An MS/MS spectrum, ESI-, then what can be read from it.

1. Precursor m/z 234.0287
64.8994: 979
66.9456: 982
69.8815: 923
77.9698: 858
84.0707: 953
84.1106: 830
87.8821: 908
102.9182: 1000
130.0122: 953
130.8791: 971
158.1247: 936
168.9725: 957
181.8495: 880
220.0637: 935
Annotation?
Reads as inorganic or metal-containing ion. (p = 0.65). Retention time: 587 s. Energy setting: 30.

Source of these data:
MS platform: Thermo Scientific Orbitrap Fusion
Run type: blank
Study: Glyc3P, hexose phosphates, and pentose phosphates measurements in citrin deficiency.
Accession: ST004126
